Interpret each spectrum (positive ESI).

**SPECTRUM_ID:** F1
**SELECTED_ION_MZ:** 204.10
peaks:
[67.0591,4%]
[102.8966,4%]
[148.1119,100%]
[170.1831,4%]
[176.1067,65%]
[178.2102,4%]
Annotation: Small ions: 148.1119 C10H14N+. No confident formula. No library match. tR 12.7 min.

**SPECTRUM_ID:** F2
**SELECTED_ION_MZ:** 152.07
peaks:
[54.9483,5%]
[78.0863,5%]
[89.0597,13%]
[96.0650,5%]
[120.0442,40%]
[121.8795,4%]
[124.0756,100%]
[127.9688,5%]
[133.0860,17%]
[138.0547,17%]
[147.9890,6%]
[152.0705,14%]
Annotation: Small ions: 138.0547 C7H8NO2+, 124.0756 C7H10NO+, 89.0597 C4H9O2+. No confident formula. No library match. tR 12.7 min.

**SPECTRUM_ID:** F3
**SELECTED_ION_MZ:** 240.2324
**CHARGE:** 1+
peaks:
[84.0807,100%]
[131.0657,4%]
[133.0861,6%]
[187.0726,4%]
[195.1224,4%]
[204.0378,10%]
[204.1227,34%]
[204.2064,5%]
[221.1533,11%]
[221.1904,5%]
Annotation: Small ions: 84.0807 C5H10N+. Commonly read as 84.0807 (lysine or pipecolate immonium), though other structures fit. No confident formula. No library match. tR 14.6 min.

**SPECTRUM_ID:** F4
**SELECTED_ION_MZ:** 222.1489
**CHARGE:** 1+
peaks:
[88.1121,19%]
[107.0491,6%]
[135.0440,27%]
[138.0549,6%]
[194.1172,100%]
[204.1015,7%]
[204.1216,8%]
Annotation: Small ions: 138.0549 C7H8NO2+, 107.0491 C7H7O+, 88.1121 C5H14N+. No confident formula. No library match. tR 15.0 min.

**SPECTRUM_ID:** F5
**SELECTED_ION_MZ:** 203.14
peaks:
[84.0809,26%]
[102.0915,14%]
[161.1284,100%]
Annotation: Small ions: 161.1284 C7H17N2O2+, 102.0915 C5H12NO+, 84.0809 C5H10N+. Commonly read as 84.0809 (lysine or pipecolate immonium), though other structures fit. No confident formula. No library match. tR 3.2 min.

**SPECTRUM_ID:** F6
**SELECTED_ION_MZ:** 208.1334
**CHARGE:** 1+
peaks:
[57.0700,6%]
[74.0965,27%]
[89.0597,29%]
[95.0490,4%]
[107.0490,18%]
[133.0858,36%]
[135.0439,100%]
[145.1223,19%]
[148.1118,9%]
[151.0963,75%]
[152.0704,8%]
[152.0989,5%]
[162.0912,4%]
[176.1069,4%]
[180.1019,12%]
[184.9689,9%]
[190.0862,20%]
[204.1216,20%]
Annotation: Small ions: 152.0704 C8H10NO2+, 148.1118 C10H14N+, 107.0490 C7H7O+, 89.0597 C4H9O2+, 74.0965 C4H12N+, 57.0700 C4H9+. Commonly read as 89.0597 (polyethylene glycol unit), though other structures fit. No confident formula. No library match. tR 12.5 min.

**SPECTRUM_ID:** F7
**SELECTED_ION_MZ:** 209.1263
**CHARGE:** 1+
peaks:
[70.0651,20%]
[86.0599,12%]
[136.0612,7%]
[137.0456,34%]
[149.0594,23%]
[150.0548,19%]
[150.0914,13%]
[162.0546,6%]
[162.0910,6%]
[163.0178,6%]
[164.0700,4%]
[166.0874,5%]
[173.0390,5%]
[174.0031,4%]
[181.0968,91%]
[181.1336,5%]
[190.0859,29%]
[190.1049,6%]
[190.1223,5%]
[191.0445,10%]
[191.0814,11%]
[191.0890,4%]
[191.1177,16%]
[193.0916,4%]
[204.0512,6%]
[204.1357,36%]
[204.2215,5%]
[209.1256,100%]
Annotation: Small ions: 162.0910 C10H12NO+, 137.0456 C5H5N4O+, 136.0612 C5H6N5+, 86.0599 C4H8NO+, 70.0651 C4H8N+. Commonly read as 70.0651 (proline immonium), though other structures fit. No confident formula. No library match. tR 1.2 min.

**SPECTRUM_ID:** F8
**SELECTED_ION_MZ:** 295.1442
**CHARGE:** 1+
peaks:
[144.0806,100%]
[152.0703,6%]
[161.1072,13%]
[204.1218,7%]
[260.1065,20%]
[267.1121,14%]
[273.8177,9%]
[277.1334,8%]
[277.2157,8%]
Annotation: Small ions: 161.1072 C10H13N2+, 144.0806 C10H10N+. No confident formula. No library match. tR 14.7 min.

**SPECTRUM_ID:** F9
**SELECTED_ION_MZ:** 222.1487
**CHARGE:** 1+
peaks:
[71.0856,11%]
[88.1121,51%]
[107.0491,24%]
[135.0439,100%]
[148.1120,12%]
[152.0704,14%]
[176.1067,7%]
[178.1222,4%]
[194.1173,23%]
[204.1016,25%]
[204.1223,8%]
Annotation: Small ions: 152.0704 C8H10NO2+, 148.1120 C10H14N+, 107.0491 C7H7O+, 88.1121 C5H14N+, 71.0856 C5H11+. No confident formula. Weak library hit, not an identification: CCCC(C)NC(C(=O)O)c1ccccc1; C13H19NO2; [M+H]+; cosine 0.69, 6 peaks. tR 14.5 min.

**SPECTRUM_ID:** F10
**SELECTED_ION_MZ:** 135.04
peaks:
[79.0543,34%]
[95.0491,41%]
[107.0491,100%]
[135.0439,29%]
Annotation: Small ions: 95.0491 C6H7O+, 79.0543 C6H7+. No confident formula. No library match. tR 11.9 min.

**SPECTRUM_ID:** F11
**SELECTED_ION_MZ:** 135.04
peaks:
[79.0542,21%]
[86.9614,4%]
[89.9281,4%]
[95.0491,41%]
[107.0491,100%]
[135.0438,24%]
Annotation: Small ions: 95.0491 C6H7O+, 79.0542 C6H7+. No confident formula. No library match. tR 14.5 min.

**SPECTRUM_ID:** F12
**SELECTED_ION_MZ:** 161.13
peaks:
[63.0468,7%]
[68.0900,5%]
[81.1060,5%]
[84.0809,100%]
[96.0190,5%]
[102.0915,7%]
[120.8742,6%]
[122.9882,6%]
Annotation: Small ions: 102.0915 C5H12NO+, 84.0809 C5H10N+. Commonly read as 84.0809 (lysine or pipecolate immonium), though other structures fit. No confident formula. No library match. tR 3.2 min.

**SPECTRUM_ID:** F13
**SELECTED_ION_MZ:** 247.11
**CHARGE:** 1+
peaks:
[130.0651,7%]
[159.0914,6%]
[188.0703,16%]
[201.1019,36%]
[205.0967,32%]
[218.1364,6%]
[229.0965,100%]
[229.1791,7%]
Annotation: No confident formula. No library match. tR 7.9 min.

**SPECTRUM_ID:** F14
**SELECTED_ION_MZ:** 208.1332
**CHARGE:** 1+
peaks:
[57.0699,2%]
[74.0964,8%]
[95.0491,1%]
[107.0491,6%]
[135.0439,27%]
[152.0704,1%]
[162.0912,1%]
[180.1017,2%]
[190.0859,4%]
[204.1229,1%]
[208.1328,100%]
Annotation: Small ions: 152.0704 C8H10NO2+, 107.0491 C7H7O+, 74.0964 C4H12N+, 57.0699 C4H9+. No confident formula. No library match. tR 12.0 min.

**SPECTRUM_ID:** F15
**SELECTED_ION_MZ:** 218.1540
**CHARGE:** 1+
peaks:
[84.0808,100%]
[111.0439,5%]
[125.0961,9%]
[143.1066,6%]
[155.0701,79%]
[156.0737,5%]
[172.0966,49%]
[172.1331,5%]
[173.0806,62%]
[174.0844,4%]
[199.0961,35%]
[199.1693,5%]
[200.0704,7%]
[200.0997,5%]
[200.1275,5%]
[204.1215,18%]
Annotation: Small ions: 125.0961 C8H13O+, 84.0808 C5H10N+. Commonly read as 84.0808 (lysine or pipecolate immonium), though other structures fit. No confident formula. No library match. tR 6.8 min.

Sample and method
Species named by the depositors: Bacteria
Mass spectrometer: LTQ Orbitrap
Medium: ISP-2 broth with sea salt
Material: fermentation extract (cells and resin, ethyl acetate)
Method: LTQ Orbitrap positive mode
Strain: isolate KP120
Study: Using molecular networking for microbial secondary metabolite bioprocessing
